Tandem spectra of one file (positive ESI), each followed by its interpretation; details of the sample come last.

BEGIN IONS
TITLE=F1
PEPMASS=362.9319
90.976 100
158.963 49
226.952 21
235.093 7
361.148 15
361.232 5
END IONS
Likely salt cluster ion: C2H9O10SNa6+. tR 756 s.

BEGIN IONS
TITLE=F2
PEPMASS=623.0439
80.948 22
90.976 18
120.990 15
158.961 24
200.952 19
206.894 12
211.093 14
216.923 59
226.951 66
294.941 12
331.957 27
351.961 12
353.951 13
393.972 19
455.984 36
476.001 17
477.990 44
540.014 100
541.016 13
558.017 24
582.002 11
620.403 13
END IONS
Likely inorganic or metal-containing ion. tR 730 s.

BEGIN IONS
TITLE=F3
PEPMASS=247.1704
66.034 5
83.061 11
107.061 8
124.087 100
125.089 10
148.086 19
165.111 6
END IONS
Ion formula probably C12H19N6+. tR 737 s.
Assigned peaks: 66.034 C4H4N+ | 83.061 C4H7N2+ | 107.061 C6H7N2+ | 124.087 C6H10N3+ | 148.086 C8H10N3+ loss of C4H9N3 | 165.111 C8H13N4+ loss of C4H6N2

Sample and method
Species: Homo sapiens
Acquired on: maXis
Preparation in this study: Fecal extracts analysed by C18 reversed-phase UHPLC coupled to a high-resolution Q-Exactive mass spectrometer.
Study design: Untargeted metabolomics of human fecal samples from people with inflammatory bowel disease (Crohn's disease, ulcerative colitis) and healthy people, to relate metabolite profiles to disease group and severity. Runs include extraction blanks, no-injection blanks and standard mixes.
This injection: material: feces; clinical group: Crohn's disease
Study: IBD Severity Part 2 Human Samples
Accession: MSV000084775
